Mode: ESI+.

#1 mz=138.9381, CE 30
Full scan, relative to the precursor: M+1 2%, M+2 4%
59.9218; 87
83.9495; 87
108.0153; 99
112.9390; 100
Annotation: Likely inorganic or metal-containing ion. Eluted at 12.1 min.

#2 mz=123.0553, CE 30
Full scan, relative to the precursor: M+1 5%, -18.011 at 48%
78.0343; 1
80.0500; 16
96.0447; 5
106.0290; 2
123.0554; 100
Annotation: Tentatively Nicotinamide, NC(=O)c1cccnc1 (C6H6N2O, [M+H]+). Eluted at 12.1 min.
Annotated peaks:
- 123.0554 C6H7N2O+ (precursor)
- 106.0290 C6H4NO+
- 96.0447 C5H6NO+
- 80.0500 C5H6N+
- 78.0343 C5H4N+
Possible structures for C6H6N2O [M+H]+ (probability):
- Nicotinamide, NC(=O)c1cccnc1 (0.65)
- not listed (0.35)

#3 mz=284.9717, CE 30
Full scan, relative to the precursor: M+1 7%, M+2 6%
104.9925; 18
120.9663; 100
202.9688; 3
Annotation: Likely inorganic or metal-containing ion. Eluted at 12.1 min.

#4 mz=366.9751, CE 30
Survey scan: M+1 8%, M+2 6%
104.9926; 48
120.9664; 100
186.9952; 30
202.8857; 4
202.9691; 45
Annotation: Likely salt cluster ion: C6H12O10PNa4+. Eluted at 12.1 min.

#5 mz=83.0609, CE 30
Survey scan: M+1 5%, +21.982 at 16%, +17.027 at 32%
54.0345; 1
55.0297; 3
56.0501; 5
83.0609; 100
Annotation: Tentative composition C4H7N2+. Class: Azoles. Eluted at 11.9 min.
Annotated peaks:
- 83.0609 C4H7N2+ (precursor)
- 56.0501 C3H6N+
- 55.0297 C2H3N2+
- 54.0345 C3H4N+
Possible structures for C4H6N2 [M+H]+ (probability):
- Fomepizole, Cc1cn[nH]c1 (0.32)
- 4-methylimidazole, Cc1cnc[nH]1 (0.12)
- 1-Methylimidazole, Cn1ccnc1 (0.04)
- 2-Methylimidazole, Cc1ncc[nH]1 (0.04)
- not listed (0.48)

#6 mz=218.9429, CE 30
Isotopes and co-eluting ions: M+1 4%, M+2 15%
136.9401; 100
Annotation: Likely salt cluster ion: C2H6O6PNaK+. Eluted at 11.9 min.

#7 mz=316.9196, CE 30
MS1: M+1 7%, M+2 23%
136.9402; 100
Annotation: Likely inorganic or metal-containing ion. Eluted at 11.9 min.

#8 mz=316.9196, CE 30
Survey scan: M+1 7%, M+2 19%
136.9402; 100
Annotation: Likely inorganic or metal-containing ion. Eluted at 12.2 min.

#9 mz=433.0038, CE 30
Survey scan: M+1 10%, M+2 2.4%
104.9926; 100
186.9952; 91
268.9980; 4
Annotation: Likely salt cluster ion: C10H15O10Na6+. Eluted at 12.2 min.

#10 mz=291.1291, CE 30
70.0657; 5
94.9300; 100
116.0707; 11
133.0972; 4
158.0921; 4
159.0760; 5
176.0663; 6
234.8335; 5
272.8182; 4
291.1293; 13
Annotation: Composition C10H19N4O6+; not identified further. Some main peaks are unassigned, so the spectrum may be mixed. The spectrum may be mixed. Eluted at 11.9 min.

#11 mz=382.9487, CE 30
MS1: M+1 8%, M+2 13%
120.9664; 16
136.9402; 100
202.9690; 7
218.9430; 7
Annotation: Likely inorganic or metal-containing ion. Eluted at 12.1 min.

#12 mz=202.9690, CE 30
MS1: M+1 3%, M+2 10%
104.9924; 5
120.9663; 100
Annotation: Likely inorganic or metal-containing ion. Eluted at 12.1 min.

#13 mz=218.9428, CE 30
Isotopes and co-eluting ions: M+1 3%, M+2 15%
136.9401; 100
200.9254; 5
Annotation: Likely inorganic or metal-containing ion. Eluted at 12.2 min.

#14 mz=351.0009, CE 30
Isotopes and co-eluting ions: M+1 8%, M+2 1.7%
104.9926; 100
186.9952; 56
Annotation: Likely salt cluster ion: C8H12O8Na5+. Eluted at 12.2 min.

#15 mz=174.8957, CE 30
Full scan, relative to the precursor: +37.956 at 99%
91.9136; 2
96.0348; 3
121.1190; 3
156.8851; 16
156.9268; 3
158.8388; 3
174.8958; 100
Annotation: Likely inorganic or metal-containing ion. Eluted at 12.0 min.

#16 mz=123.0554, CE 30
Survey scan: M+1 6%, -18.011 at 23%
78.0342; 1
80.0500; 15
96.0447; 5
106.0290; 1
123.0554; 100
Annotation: Tentatively Nicotinamide, NC(=O)c1cccnc1 (C6H6N2O, [M+H]+). Class: Pyridines and derivatives. Eluted at 12.0 min.
Annotated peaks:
- 123.0554 C6H7N2O+ (precursor)
- 106.0290 C6H4NO+
- 96.0447 C5H6NO+
- 80.0500 C5H6N+
- 78.0342 C5H4N+
Possible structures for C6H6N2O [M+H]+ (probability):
- Nicotinamide, NC(=O)c1cccnc1 (0.65)
- not listed (0.35)

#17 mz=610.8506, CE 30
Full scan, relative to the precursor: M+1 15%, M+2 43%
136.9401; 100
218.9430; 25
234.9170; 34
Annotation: Likely inorganic or metal-containing ion. Eluted at 12.0 min.

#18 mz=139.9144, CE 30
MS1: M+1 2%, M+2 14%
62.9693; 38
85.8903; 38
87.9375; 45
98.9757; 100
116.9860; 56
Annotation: Likely inorganic or metal-containing ion. Eluted at 11.9 min.

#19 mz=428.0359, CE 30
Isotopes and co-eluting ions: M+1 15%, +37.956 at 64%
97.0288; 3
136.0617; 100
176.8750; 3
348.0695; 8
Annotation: Tentatively Adenosine 5'-diphosphate, Nc1ncnc2c1ncn2C1OC(COP(=O)(O)OP(=O)(O)O)C(O)C1O (C10H15N5O10P2, [M+H]+). Class: Purine nucleotides. Eluted at 11.9 min.
Annotated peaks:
- 348.0695 C10H15N5O7P+
- 136.0617 C5H6N5+
Possible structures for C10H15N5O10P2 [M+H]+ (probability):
- Adenosine 5'-diphosphate, Nc1ncnc2c1ncn2C1OC(COP(=O)(O)OP(=O)(O)O)C(O)C1O (0.69)
- Adenosine 3',5'-diphosphate, Nc1ncnc2c1ncn2C1OC(COP(=O)(O)O)C(OP(=O)(O)O)C1O (0.05)
- not listed (0.26)

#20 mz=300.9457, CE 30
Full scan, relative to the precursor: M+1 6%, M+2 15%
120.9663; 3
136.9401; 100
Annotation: Likely salt cluster ion: C6H9O6Na2K2+. Eluted at 12.1 min.

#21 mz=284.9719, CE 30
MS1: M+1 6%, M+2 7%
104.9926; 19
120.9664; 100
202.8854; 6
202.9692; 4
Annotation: Likely inorganic or metal-containing ion. Eluted at 12.2 min.

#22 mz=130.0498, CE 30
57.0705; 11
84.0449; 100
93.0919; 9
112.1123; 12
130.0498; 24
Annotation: Composition C5H8NO3+; not identified further. The spectrum may be mixed. Eluted at 11.9 min.
Annotated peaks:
- 130.0498 C5H8NO3+ (precursor)
- 84.0449 C4H6NO+
Possible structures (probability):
- glutamic acid, NC(CCC(=O)O)C(=O)O as [M+H-H2O]+ (0.30)
- Pyroglutamic acid, O=C1CCC(C(=O)O)N1 as [M+H]+ (0.05)
- not listed (0.65)

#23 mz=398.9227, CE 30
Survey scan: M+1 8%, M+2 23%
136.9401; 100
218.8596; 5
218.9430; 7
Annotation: Likely inorganic or metal-containing ion. Eluted at 12.1 min.

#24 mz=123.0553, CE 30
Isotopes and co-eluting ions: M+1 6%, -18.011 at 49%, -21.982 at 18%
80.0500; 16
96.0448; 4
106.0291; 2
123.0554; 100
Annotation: Likely Nicotinamide, NC(=O)c1cccnc1 (C6H6N2O, [M+H]+). Eluted at 11.9 min.
Annotated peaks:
- 123.0554 C6H7N2O+ (precursor)
- 106.0291 C6H4NO+
- 96.0448 C5H6NO+
- 80.0500 C5H6N+
Possible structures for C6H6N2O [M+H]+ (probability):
- Nicotinamide, NC(=O)c1cccnc1 (0.73)
- not listed (0.27)

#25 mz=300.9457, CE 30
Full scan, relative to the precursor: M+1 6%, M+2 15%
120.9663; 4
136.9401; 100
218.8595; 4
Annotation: Likely salt cluster ion: C6H9O6Na2K2+. Eluted at 12.2 min.

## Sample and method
Sample origin: Mus musculus
Mass spectrometer: Thermo Q Exactive HF-X Orbitrap
Sample metadata: method: HILIC positive mode; extract: acetonitrile/methanol/water 4/4/2; genotype: wild type; material: Liver; treatment: fed (control)
Data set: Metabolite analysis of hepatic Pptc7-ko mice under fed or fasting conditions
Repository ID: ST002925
